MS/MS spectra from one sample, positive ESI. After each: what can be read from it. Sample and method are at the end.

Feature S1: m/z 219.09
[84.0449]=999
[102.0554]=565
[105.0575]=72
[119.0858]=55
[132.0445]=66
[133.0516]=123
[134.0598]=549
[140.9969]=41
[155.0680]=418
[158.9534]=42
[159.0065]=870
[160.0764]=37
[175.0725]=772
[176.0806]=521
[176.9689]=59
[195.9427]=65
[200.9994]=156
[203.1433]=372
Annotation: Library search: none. No formula scored well. Low-mass fragments fit 102.0554 C4H8NO2+, 84.0449 C4H6NO+. Possible markers: 84.0449 (glutamate or glutamine fragment). Retention time: 2.7 min.

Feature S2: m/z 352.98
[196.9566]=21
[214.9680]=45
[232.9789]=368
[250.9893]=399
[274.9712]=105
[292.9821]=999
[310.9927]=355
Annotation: Likely inorganic or metal-containing ion. Retention time: 0.9 min.

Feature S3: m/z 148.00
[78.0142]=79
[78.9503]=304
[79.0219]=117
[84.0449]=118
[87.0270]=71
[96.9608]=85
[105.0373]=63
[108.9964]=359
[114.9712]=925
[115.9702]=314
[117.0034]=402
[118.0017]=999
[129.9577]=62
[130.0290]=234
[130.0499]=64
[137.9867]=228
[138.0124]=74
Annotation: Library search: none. No formula scored well. Retention time: 1.8 min.

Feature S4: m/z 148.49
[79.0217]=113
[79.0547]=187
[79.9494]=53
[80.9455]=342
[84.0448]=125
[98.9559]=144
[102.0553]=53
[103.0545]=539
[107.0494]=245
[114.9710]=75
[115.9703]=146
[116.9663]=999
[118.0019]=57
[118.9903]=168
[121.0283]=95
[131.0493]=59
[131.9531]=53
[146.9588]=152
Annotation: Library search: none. No formula scored well. Retention time: 0.9 min.

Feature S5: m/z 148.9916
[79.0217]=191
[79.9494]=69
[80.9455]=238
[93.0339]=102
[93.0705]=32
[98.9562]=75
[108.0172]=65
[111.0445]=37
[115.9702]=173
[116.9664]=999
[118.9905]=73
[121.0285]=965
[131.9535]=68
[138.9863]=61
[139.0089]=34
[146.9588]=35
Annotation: Likely inorganic or metal-containing ion. Retention time: 2.1 min.

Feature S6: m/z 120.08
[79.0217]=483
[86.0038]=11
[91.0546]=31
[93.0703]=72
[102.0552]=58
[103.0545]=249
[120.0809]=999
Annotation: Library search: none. No formula scored well. Low-mass fragments fit 103.0545 C8H7+, 93.0703 C7H9+, 91.0546 C7H7+. Retention time: 1.0 min.

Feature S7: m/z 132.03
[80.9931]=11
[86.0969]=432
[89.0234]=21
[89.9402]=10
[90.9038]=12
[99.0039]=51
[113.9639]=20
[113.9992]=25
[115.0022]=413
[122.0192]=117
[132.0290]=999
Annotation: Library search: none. No formula scored well. Low-mass fragments fit 115.0022 C4H3O4+. Retention time: 2.0 min.

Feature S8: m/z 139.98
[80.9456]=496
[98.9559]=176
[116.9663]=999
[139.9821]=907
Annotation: Likely inorganic or metal-containing ion. Retention time: 2.2 min.

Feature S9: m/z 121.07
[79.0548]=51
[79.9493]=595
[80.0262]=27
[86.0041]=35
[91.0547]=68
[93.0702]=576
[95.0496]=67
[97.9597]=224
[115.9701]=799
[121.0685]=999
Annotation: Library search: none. No formula scored well. Retention time: 1.9 min.

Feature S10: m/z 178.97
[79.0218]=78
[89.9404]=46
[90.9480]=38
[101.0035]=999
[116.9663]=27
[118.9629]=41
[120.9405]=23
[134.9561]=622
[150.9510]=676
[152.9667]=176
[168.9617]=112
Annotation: Likely inorganic or metal-containing ion. Retention time: 2.2 min.

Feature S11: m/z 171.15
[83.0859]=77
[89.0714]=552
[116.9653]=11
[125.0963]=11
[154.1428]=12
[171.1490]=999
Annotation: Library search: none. No formula scored well. Low-mass fragments fit 89.0714 C3H9N2O+, 83.0859 C6H11+. Retention time: 2.7 min.

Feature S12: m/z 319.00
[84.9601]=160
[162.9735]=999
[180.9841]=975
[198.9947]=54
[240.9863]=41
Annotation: Likely inorganic or metal-containing ion. Retention time: 2.2 min.

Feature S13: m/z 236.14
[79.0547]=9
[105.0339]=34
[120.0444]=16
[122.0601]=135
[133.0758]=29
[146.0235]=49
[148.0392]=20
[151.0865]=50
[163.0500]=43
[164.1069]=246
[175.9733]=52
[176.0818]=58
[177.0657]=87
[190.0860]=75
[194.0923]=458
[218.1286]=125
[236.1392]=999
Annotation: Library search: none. No formula scored well. Low-mass fragments fit 133.0758 C8H9N2+, 122.0601 C7H8NO+. Retention time: 2.6 min.

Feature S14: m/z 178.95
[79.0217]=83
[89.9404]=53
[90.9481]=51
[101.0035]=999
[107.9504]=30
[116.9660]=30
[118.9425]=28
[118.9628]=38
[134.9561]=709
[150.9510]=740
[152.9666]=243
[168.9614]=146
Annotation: Likely inorganic or metal-containing ion. Retention time: 2.1 min.

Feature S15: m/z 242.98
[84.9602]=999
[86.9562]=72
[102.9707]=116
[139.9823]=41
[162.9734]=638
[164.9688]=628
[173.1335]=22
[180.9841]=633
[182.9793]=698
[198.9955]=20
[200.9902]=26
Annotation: Likely inorganic or metal-containing ion. Retention time: 1.9 min.

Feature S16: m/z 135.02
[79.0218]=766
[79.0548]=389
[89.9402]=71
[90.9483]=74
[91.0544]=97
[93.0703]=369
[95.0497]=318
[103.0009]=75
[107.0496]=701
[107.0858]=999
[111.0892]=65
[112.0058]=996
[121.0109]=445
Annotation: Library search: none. No formula scored well. Retention time: 2.0 min.

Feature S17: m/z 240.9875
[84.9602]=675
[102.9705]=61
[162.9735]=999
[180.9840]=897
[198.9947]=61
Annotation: Likely inorganic or metal-containing ion. Retention time: 1.8 min.

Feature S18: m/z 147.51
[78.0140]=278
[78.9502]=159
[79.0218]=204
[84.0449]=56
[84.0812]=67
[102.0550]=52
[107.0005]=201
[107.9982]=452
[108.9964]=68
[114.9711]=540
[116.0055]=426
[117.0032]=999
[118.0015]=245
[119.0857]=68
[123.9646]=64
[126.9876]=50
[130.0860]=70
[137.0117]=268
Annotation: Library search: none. No formula scored well. Retention time: 1.8 min.

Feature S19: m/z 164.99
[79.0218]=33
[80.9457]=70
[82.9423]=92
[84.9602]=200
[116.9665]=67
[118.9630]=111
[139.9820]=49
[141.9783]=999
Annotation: Likely inorganic or metal-containing ion. Retention time: 2.5 min.

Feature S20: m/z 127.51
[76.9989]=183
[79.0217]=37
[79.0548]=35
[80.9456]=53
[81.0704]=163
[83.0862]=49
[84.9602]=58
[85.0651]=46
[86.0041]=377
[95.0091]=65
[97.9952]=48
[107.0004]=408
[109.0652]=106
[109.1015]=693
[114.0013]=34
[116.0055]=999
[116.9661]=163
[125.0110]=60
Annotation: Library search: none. No formula scored well. Retention time: 2.1 min.

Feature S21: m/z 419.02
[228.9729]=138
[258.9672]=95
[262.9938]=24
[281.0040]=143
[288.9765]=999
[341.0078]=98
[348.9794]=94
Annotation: Likely inorganic or metal-containing ion. Retention time: 2.1 min.

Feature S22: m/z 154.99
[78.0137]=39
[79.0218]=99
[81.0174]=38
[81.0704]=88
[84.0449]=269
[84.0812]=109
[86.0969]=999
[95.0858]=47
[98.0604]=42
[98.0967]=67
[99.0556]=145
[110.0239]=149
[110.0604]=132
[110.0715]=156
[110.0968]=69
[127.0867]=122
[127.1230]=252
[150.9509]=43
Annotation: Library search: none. No formula scored well. Retention time: 1.2 min.

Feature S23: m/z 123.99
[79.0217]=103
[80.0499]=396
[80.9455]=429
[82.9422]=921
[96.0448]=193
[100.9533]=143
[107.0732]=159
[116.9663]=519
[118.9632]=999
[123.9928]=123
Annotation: Likely inorganic or metal-containing ion. Retention time: 1.4 min.

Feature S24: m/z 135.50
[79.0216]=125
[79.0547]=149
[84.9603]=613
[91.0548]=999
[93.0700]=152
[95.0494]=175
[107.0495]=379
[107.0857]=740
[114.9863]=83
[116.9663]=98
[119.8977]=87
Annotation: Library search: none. No formula scored well. Retention time: 2.6 min.

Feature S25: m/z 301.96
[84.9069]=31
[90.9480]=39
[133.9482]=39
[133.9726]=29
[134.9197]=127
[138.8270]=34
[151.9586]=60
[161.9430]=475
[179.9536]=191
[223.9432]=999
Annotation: Likely inorganic or metal-containing ion. Retention time: 2.3 min.

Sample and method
Acquired on: Q Exactive
Study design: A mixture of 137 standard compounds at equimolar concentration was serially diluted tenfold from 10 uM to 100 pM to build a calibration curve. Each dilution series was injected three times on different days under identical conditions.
Dose: 10 uM
Method: Q Exactive
Run type: standard
Material: mixture of 137 standard compounds
Study: 137 Standarts QE No Background
